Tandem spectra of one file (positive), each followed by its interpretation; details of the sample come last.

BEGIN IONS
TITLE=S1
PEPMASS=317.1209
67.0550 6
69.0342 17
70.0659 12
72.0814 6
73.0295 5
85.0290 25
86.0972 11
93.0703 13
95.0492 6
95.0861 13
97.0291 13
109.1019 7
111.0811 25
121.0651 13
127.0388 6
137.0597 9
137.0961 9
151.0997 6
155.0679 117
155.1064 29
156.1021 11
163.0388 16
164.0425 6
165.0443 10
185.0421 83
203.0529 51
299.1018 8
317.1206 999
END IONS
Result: Losses from the precursor: C6H10O5 to 155.0679. Low-mass fragments fit 156.1021 C8H14NO2+, 137.0961 C9H13O+, 127.0388 C6H7O3+, 121.0651 C8H9O+, 111.0811 C7H11O+, 109.1019 C8H13+, 97.0291 C5H5O2+, 95.0861 C7H11+, 95.0492 C6H7O+, 93.0703 C7H9+, 85.0290 C4H5O2+. Formula: undetermined. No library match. Energy setting: 27.5.

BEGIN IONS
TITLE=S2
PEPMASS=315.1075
89.0391 63 C7H5+
107.0494 28
117.0338 81 C8H5O+
135.0442 172 C8H7O2+
145.0285 131 C9H5O2+
163.0390 999 C9H7O3+
164.0425 22
END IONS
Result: [M+H]+ of C14H18O8; a weak lead is O=C(C=Cc1ccc(O)c(O)c1)OCC(O)C(O)C(O)CO or something close to it. (p = 0.52). Energy setting: 27.5.
Candidates for C14H18O8 [M+H]+, with the chance of each: 39% O=C(C=Cc1ccc(O)c(O)c1)OCC(O)C(O)C(O)CO; 61% none of these

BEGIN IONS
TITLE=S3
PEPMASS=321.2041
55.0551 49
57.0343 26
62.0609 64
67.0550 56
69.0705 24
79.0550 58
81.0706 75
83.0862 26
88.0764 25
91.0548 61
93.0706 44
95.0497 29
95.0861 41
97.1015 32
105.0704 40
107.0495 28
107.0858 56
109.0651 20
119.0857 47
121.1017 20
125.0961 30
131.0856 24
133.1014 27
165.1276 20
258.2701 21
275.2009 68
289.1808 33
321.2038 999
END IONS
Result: Low-mass fragments fit 165.1276 C11H17O+, 131.0856 C10H11+, 125.0961 C8H13O+, 121.1017 C9H13+, 119.0857 C9H11+, 109.0651 C7H9O+, 107.0858 C8H11+, 107.0495 C7H7O+, 105.0704 C8H9+, 97.1015 C7H13+, 95.0861 C7H11+, 95.0497 C6H7O+, 91.0548 C7H7+. Formula: undetermined. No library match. Energy setting: 27.5.

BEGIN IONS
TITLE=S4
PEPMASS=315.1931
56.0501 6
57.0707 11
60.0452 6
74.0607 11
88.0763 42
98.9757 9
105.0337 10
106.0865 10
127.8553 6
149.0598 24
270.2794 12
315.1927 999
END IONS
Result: Low-mass fragments fit 106.0865 C4H12NO2+, 88.0763 C4H10NO+. Formula: undetermined. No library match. Energy setting: 27.5.

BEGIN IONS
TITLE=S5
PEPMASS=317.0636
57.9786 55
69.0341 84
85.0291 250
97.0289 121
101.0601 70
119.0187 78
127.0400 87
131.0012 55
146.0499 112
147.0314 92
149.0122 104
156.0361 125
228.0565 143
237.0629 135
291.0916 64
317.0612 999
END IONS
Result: Low-mass fragments fit 101.0601 C5H9O2+, 97.0289 C5H5O2+, 69.0341 C4H5O+. Formula: undetermined. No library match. Energy setting: 27.5.

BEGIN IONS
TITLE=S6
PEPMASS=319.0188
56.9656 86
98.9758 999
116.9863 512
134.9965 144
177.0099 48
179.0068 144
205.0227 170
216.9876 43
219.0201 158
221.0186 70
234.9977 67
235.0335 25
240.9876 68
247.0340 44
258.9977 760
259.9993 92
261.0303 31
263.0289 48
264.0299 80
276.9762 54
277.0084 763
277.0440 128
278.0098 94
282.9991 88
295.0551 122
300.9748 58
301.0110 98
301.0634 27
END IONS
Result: Probably not a sample metabolite as such: calcium adduct ion, CaC13H13NO4S+. (p = 0.59). Energy setting: 27.5.

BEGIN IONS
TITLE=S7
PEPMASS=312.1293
53.0394 110 C4H5+
56.9656 178
57.0344 48 C3H5O+
61.0291 95 C2H5O2+
69.0343 162 C4H5O+
71.0499 252 C4H7O+
81.0344 81 C5H5O+
85.0291 815 C4H5O2+
87.0445 48 C4H7O2+
91.0396 49 C3H7O3+
97.0289 245 C5H5O2+
97.0652 79 C6H9O+
98.9758 603
109.0286 51 C6H5O2+
115.0394 75 C5H7O3+
115.0755 90 C6H11O2+
116.9862 245
127.0391 205 C6H7O3+
133.0497 999 C5H9O4+
133.0860 52 C6H13O3+
145.0497 412 C6H9O4+
150.0775 239
163.0603 108 C6H11O5+
174.9765 124
192.9871 66
198.9765 62
216.9870 524
234.9975 586
END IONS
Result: Best ion formula, uncertain: C11H22NO9+. (p = 0.60). Energy setting: 27.5.

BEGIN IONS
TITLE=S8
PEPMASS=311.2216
55.0187 332 C3H3O+
55.0551 419 C4H7+
67.0550 632 C5H7+
69.0706 241 C5H9+
71.0864 108 C5H11+
79.0550 270 C6H7+
81.0705 550 C6H9+
83.0499 139 C5H7O+
83.0862 194 C6H11+
91.0548 236 C7H7+
93.0704 288 C7H9+
95.0496 168 C6H7O+
95.0860 299 C7H11+
97.1016 175 C7H13+
105.0703 201 C8H9+
107.0858 229 C8H11+
109.1015 274 C8H13+
111.0445 132 C6H7O2+
119.0856 195 C9H11+
121.1012 175 C9H13+
125.0962 291 C8H13O+
133.1012 257 C10H13+
137.0962 113 C9H13O+
151.1118 180 C10H15O+
209.1172 316 C12H17O3+
237.1120 209
275.2005 337 C18H27O2+
293.2103 999
END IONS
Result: Ion formula C18H31O4+; adduct and structure open. (p = 1.00). Energy setting: 27.5.

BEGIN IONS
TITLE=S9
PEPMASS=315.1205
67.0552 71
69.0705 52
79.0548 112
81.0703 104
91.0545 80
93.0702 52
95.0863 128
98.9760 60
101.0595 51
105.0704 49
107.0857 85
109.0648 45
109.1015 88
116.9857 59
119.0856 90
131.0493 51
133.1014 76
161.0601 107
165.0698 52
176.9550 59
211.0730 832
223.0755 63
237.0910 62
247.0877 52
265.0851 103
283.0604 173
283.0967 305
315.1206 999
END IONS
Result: Low-mass fragments fit 133.1014 C10H13+, 119.0856 C9H11+, 109.1015 C8H13+, 109.0648 C7H9O+, 107.0857 C8H11+, 105.0704 C8H9+, 101.0595 C5H9O2+, 93.0702 C7H9+, 91.0545 C7H7+, 81.0703 C6H9+, 79.0548 C6H7+, 69.0705 C5H9+. Formula: undetermined. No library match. Energy setting: 27.5.

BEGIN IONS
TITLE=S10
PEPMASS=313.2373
55.0186 184 C3H3O+
55.0551 483 C4H7+
67.0550 999 C5H7+
69.0707 368 C5H9+
71.0862 220 C5H11+
79.0549 440 C6H7+
81.0705 870 C6H9+
83.0862 325 C6H11+
91.0548 294 C7H7+
93.0704 560 C7H9+
95.0860 464 C7H11+
97.1017 185 C7H13+
99.0809 170 C6H11O+
105.0705 189 C8H9+
107.0859 267 C8H11+
109.1014 424 C8H13+
111.0810 219 C7H11O+
119.0858 169 C9H11+
121.1014 201 C9H13+
133.1011 251 C10H13+
135.1167 208 C10H15+
139.1118 170 C9H15O+
149.1324 299 C11H17+
173.1170 253 C9H17O3+
195.1383 278 C12H19O2+
271.1216 249
277.2163 670 C18H29O2+
295.2265 422 C18H31O3+
END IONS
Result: C18H33O4+; most likely C18H32O4 as [M+H]+. No structure assigned. (p = 0.76). Energy setting: 27.5.

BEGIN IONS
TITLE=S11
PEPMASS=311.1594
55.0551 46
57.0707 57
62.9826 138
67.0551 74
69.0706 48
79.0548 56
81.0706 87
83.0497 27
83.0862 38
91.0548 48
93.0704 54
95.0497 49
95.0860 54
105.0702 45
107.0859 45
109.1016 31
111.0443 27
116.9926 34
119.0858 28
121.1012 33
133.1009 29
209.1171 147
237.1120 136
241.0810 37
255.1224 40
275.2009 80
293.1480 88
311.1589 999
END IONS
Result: Low-mass fragments fit 121.1012 C9H13+, 119.0858 C9H11+, 111.0443 C6H7O2+, 109.1016 C8H13+, 107.0859 C8H11+, 105.0702 C8H9+, 95.0860 C7H11+, 95.0497 C6H7O+, 93.0704 C7H9+, 91.0548 C7H7+, 83.0497 C5H7O+, 79.0548 C6H7+. Formula: undetermined. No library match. Energy setting: 27.5.

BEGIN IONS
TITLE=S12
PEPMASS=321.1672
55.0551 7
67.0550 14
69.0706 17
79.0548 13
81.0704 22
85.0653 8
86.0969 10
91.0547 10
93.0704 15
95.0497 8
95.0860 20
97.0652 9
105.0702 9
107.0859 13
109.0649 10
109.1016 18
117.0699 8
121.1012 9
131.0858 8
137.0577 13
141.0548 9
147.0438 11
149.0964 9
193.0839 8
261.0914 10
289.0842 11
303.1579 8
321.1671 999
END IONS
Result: Losses from the precursor: H2O to 303.1579. Low-mass fragments fit 149.0964 C10H13O+, 141.0548 C7H9O3+, 131.0858 C10H11+, 121.1012 C9H13+, 117.0699 C9H9+, 109.1016 C8H13+, 109.0649 C7H9O+, 107.0859 C8H11+, 105.0702 C8H9+, 97.0652 C6H9O+, 95.0860 C7H11+, 95.0497 C6H7O+, 93.0704 C7H9+, 91.0547 C7H7+, 86.0969 C5H12N+, 85.0653 C5H9O+, 81.0704 C6H9+, 79.0548 C6H7+. Formula: undetermined. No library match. Energy setting: 27.5.

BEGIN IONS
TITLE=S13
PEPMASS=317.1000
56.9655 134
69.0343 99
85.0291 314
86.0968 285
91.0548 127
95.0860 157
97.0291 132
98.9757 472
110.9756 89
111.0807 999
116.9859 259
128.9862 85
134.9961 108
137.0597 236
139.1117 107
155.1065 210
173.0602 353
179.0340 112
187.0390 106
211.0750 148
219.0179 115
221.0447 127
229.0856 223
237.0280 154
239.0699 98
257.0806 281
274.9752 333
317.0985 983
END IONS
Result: Low-mass fragments fit 155.1065 C9H15O2+, 139.1117 C9H15O+, 111.0807 C7H11O+, 97.0291 C5H5O2+, 95.0860 C7H11+, 91.0548 C7H7+, 86.0968 C5H12N+. Formula: undetermined. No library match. Energy setting: 27.5.

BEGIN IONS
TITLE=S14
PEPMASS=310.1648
55.0188 13 C3H3O+
55.0550 10
69.0706 48 C5H9+
73.0292 47 C3H5O2+
73.0656 28 C4H9O+
87.0449 14 C4H7O2+
91.0549 7
97.0652 6
118.0654 29 C8H8N+
134.0964 6
136.0756 8
137.0594 8
146.0600 135 C9H8NO+
164.0706 76 C9H10NO2+
178.0863 257 C10H12NO2+
179.0895 9
196.0969 238 C10H14NO3+
197.1002 7
250.1072 25 C13H16NO4+
251.1092 11
278.1387 11 C15H20NO4+
279.1015 8
292.1537 32
310.1647 999 precursor
END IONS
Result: Best ion formula, uncertain: C16H24NO5+. (p = 0.88). Energy setting: 27.5.

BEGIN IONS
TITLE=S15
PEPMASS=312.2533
55.0187 50 C3H3O+
55.0551 455 C4H7+
56.0504 64 C3H6N+
67.0550 207 C5H7+
69.0342 65 C4H5O+
69.0707 87 C5H9+
69.0793 68
71.0863 56 C5H11+
79.0549 144 C6H7+
81.0705 174 C6H9+
83.0498 47 C5H7O+
83.0862 305 C6H11+
91.0548 53 C7H7+
93.0704 60 C7H9+
95.0861 49 C7H11+
97.1017 628 C7H13+
99.0806 53 C6H11O+
107.0860 190 C8H11+
125.0964 560 C8H13O+
126.1280 179 C8H16N+
135.0803 68 C9H11O+
137.0598 291 C8H9O2+
143.0679 68
171.1013 69 C9H15O3+
189.1122 999
238.1153 59
277.2162 425 C18H29O2+
295.2273 48 C18H31O3+
END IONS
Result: Best ion formula, uncertain: C18H34NO3+. The call may need more than this one scan. (p = 0.65). Energy setting: 27.5.

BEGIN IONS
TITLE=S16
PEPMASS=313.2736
55.0551 75 C4H7+
57.0344 195 C3H5O+
57.0707 594 C4H9+
67.0551 99 C5H7+
69.0707 93 C5H9+
71.0863 366 C5H11+
81.0705 142 C6H9+
83.0862 119 C6H11+
85.1018 183 C6H13+
89.0602 35
95.0860 196 C7H11+
97.1017 64 C7H13+
103.0758 22
109.1016 98 C8H13+
111.1172 14
123.1169 50 C9H15+
137.1320 25 C10H17+
239.2363 40
257.2469 47
313.2735 999 precursor
END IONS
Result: Probably MG 16:0, C19H38O4, as [M+H-H2O]+. (p = 0.84). Energy setting: 27.5.

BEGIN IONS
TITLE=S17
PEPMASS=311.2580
55.0551 455 C4H7+
57.0344 191 C3H5O+
57.0708 218 C4H9+
67.0551 72 C5H7+
69.0707 487 C5H9+
71.0863 130 C5H11+
79.0550 44 C6H7+
81.0705 93 C6H9+
83.0498 12
83.0862 425 C6H11+
85.1017 52 C6H13+
93.0704 58 C7H9+
95.0859 63 C7H11+
97.0653 41 C6H9O+
97.1017 284 C7H13+
107.0859 35 C8H11+
109.1014 28 C8H13+
111.0809 26 C7H11O+
111.1172 95 C8H15+
121.1014 54 C9H13+
125.0964 14
125.1327 21 C9H17+
135.1168 36 C10H15+
139.1118 14
149.1326 20 C11H17+
163.1482 12
219.2114 16
311.2578 999 precursor
END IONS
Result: A weak lead: MG 16:1, C19H36O4, [M+H-H2O]+. (p = 0.52). Energy setting: 27.5.

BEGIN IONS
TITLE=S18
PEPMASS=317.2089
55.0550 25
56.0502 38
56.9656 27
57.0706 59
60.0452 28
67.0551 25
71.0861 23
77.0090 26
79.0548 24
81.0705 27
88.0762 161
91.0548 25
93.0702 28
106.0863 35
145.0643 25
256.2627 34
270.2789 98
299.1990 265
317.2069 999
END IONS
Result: Losses from the precursor: H2O to 299.1990. Low-mass fragments fit 106.0863 C4H12NO2+, 93.0702 C7H9+, 91.0548 C7H7+, 88.0762 C4H10NO+, 81.0705 C6H9+, 79.0548 C6H7+, 71.0861 C5H11+. Formula: undetermined. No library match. Energy setting: 27.5.

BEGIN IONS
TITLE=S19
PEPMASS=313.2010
55.0188 75 C3H3O+
55.0550 69 C4H7+
67.0551 110 C5H7+
81.0707 250 C6H9+
83.0500 57 C5H7O+
91.0549 86 C7H7+
93.0706 60 C7H9+
95.0860 133 C7H11+
98.9759 108
109.0651 89 C7H9O+
109.1020 67 C8H13+
111.0445 136 C6H7O2+
116.9862 65
119.0855 76 C9H11+
133.1013 58 C10H13+
135.1168 56 C10H15+
137.0597 999 C8H9O2+
143.0553 53
144.0634 182
145.0666 72
149.0228 53 C8H5O3+
179.0651 54
203.1809 60
231.1739 80 C16H23O+
249.1853 54 C16H25O2+
277.1799 744 C17H25O3+
290.9451 53
295.1902 166 C17H27O4+
END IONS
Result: C17H29O5+; most likely C17H28O5 as [M+H]+. No structure assigned. (p = 0.89). Energy setting: 27.5.
Candidates for C17H28O5 [M+H]+, with the chance of each: 46% 11-(2-hydroxy-3,4-dimethyl-5-oxofuran-2-yl)undecanoic acid, CC1=C(C)C(O)(CCCCCCCCCCC(=O)O)OC1=O; 54% none of these
